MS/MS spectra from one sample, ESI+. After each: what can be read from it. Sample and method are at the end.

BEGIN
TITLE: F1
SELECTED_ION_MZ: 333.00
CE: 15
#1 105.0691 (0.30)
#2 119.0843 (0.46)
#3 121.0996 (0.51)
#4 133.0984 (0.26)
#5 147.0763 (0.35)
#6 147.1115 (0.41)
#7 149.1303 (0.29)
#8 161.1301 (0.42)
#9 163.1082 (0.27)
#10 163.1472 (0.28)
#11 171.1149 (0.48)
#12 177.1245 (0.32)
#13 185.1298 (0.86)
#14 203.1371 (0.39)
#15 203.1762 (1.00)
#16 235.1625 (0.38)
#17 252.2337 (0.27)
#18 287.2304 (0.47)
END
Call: No annotation. Retention 256 s.

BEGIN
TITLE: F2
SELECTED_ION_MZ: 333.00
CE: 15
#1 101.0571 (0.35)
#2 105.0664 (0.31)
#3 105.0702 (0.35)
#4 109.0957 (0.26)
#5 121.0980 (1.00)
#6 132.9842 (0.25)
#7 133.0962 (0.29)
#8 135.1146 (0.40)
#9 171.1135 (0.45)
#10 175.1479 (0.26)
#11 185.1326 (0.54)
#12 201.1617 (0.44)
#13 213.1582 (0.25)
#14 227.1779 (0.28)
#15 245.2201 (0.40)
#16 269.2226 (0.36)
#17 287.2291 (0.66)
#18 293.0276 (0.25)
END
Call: No confident match or formula. Retention 259 s.

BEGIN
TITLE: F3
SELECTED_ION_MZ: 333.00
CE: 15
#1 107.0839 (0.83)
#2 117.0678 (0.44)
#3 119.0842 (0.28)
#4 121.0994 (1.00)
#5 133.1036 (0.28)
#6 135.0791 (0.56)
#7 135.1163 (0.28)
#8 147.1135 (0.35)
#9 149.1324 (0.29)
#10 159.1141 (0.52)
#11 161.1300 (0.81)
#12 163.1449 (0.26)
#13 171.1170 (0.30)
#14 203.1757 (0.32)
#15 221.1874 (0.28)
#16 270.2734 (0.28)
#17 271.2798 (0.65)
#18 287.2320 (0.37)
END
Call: Unknown. Retention 261 s.

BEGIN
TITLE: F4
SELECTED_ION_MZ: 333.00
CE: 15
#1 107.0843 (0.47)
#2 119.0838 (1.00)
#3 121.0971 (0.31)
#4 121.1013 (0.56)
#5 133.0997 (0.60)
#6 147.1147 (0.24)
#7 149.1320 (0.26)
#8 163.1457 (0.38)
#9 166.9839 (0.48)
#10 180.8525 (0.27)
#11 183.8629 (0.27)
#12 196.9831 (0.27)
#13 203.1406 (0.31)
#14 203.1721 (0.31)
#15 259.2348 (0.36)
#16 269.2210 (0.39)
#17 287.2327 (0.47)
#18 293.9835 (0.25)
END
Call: No annotation. Retention 263 s.

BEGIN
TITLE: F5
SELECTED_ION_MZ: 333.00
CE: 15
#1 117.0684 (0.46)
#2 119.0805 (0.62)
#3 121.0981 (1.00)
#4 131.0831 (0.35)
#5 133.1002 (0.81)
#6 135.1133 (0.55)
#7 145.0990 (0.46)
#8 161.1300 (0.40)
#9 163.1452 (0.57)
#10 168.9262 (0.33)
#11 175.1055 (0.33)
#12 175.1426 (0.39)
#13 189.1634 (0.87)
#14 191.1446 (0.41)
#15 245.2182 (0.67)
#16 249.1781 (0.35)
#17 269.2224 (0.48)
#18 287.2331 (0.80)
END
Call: Unassigned. Retention 265 s.

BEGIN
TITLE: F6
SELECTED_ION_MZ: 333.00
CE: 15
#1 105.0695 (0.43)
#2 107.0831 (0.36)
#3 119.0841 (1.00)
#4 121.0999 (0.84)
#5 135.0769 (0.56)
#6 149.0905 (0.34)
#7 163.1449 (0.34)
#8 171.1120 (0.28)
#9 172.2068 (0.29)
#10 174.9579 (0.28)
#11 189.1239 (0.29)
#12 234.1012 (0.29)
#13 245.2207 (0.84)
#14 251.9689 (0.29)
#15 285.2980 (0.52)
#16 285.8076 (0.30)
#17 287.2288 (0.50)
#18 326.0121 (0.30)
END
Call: Unknown. Retention 267 s.

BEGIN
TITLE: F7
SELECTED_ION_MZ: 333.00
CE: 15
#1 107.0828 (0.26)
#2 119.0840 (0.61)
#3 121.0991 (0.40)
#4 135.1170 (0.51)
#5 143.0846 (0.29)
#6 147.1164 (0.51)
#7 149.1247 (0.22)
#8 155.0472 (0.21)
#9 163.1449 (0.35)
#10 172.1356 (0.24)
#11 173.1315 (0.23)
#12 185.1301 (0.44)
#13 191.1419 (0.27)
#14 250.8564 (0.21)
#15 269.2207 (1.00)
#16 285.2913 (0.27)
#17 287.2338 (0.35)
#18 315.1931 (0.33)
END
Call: Unassigned. Retention 271 s.

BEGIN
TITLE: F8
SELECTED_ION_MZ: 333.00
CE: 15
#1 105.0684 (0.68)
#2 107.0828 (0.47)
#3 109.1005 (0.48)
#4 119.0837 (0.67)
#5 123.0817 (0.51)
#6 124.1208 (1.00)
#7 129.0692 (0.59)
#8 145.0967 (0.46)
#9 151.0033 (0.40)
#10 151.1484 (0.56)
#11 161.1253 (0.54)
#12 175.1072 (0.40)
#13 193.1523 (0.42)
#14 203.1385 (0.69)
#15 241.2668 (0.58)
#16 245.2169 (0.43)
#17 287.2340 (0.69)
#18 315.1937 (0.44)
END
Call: Unknown. Retention 273 s.

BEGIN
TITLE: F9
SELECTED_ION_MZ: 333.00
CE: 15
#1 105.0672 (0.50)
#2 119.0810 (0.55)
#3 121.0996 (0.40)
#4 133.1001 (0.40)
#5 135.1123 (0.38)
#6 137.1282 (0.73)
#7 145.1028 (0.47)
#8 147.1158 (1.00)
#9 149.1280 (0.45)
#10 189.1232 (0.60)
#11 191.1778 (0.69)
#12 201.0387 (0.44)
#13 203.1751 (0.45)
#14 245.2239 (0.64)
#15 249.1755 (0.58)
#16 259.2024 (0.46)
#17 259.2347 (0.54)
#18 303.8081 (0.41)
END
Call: Unknown. Retention 277 s.

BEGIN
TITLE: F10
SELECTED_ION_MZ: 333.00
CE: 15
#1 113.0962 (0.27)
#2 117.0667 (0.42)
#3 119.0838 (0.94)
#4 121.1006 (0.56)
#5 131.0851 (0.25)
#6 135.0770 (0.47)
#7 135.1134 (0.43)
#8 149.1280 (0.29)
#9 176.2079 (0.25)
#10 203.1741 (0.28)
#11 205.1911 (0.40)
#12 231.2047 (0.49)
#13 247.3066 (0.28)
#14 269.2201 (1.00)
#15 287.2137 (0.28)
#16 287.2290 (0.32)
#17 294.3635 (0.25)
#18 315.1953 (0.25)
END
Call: Unassigned. Retention 279 s.

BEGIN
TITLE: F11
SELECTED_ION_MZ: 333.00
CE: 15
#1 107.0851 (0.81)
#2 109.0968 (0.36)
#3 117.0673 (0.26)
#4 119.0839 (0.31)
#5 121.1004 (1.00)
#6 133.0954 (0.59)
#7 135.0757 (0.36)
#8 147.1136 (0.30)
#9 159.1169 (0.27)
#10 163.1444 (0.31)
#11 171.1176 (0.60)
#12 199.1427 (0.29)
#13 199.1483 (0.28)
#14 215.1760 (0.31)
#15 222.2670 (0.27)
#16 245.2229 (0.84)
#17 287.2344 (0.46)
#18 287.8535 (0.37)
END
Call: No confident match or formula. Retention 284 s.

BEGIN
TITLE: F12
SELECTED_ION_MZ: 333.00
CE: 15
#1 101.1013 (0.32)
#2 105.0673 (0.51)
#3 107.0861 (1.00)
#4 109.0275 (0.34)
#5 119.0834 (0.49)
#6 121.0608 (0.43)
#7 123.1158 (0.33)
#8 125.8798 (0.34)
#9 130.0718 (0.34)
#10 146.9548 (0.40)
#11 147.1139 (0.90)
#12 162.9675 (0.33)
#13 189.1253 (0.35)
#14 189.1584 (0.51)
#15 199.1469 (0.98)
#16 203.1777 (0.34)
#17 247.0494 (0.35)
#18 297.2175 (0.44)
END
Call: No confident match or formula. Retention 286 s.

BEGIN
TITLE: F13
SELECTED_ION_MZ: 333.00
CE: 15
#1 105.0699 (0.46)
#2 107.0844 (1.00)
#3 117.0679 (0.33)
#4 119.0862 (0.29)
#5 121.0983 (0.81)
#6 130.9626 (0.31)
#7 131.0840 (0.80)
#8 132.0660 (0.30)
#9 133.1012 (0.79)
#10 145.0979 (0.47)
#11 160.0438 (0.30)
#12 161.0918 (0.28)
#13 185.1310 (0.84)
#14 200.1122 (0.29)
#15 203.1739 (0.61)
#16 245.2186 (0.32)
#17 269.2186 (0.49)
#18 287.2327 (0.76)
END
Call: No confident match or formula. Retention 290 s.

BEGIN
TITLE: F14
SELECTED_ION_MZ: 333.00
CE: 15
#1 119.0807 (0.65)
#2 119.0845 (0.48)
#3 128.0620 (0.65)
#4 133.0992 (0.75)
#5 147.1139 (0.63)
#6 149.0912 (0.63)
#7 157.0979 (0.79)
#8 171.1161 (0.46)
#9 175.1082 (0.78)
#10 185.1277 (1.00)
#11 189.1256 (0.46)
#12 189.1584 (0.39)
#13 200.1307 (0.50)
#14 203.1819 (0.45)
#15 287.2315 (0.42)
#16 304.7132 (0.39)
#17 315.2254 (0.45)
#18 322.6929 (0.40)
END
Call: No confident match or formula. Retention 292 s.

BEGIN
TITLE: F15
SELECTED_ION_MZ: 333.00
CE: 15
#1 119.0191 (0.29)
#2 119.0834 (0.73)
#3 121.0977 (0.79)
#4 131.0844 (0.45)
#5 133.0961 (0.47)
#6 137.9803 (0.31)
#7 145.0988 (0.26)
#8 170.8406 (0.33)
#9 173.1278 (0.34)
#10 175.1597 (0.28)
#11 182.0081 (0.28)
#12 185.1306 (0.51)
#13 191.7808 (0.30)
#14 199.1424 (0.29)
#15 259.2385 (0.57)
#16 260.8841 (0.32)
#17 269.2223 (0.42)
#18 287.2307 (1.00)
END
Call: No confident match or formula. Retention 294 s.

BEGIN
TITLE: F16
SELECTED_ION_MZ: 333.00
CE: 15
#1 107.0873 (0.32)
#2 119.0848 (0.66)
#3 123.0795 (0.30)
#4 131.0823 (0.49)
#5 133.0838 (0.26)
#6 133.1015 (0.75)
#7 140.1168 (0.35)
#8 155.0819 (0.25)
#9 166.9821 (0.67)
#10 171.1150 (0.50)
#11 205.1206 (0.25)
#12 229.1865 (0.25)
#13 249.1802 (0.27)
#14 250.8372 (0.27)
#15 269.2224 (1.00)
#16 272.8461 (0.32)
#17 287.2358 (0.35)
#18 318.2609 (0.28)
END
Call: Unknown. Retention 296 s.

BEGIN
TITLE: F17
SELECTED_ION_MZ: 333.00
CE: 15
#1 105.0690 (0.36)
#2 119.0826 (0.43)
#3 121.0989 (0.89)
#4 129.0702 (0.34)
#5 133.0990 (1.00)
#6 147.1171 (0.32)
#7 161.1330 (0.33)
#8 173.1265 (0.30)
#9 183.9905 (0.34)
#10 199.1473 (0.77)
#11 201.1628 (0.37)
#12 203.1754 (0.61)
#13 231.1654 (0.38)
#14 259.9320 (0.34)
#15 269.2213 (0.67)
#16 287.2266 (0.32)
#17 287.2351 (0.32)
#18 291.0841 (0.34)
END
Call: Unassigned. Retention 298 s.

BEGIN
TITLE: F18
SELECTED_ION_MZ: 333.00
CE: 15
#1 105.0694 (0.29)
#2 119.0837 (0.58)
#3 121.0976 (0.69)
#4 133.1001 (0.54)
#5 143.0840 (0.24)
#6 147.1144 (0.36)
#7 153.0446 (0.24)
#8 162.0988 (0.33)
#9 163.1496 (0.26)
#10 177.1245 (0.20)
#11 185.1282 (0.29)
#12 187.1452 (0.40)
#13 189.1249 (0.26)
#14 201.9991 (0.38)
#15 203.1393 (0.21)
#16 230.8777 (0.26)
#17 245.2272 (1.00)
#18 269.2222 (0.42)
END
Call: Not annotated. Retention 307 s.

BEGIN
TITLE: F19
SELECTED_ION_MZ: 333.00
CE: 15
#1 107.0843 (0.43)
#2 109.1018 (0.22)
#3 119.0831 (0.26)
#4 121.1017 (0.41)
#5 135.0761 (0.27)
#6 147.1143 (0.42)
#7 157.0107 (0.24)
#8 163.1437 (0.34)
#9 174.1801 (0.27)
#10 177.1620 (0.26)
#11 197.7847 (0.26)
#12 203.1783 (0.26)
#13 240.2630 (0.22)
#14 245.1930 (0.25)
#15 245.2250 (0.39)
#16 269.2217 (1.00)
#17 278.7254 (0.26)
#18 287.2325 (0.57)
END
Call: No annotation. Retention 309 s.

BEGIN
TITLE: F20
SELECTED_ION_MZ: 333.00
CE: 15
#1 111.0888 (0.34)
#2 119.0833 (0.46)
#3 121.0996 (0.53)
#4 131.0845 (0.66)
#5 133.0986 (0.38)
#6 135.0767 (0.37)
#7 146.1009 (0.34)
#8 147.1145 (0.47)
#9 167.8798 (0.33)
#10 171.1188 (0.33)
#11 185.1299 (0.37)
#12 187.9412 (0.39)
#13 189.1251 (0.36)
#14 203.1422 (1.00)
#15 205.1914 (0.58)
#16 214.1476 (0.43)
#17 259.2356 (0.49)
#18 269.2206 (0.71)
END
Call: Unknown. Retention 311 s.

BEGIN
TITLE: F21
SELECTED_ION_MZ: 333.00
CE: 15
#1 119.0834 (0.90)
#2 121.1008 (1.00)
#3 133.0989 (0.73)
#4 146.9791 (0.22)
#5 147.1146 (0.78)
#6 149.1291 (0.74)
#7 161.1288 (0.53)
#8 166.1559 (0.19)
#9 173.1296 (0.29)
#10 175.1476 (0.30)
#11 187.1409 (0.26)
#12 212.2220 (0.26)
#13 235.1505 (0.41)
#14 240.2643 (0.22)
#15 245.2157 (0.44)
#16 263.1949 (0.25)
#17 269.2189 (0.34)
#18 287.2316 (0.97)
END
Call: No annotation. Retention 313 s.

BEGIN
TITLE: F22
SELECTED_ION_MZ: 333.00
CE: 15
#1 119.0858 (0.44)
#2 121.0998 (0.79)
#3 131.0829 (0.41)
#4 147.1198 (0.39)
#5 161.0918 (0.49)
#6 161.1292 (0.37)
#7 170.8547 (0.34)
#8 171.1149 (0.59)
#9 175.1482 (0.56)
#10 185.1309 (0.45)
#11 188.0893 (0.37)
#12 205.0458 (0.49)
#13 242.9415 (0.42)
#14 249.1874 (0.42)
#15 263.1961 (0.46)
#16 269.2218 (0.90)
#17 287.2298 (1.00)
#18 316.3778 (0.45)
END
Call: No confident match or formula. Retention 315 s.

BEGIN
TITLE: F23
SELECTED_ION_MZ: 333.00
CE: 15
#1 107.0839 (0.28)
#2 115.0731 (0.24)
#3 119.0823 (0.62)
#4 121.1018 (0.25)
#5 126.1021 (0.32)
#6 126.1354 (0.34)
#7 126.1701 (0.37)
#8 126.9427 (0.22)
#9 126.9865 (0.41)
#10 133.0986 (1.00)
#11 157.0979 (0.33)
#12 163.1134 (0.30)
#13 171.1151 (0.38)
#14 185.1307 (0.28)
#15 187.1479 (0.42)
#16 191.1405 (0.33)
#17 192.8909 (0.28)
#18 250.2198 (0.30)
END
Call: No annotation. Retention 317 s.

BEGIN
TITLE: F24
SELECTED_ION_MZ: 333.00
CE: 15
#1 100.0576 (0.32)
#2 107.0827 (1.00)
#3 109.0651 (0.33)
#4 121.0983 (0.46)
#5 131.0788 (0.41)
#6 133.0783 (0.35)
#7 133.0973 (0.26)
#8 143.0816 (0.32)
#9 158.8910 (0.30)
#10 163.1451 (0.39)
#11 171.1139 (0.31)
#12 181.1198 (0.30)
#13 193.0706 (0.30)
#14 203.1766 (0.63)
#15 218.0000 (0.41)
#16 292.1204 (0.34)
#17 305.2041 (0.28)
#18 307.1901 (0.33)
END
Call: Unassigned. Retention 321 s.

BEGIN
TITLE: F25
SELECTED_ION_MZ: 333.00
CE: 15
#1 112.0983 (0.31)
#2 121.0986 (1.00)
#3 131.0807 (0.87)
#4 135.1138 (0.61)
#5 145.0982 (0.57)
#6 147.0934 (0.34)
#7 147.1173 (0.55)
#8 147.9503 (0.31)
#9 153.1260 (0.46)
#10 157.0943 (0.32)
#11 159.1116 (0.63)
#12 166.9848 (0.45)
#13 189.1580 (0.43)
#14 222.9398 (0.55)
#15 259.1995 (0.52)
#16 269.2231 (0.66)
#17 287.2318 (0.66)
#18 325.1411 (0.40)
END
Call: Unassigned. Retention 323 s.

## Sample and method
Acquired on: Waters SYNAPT G2-S
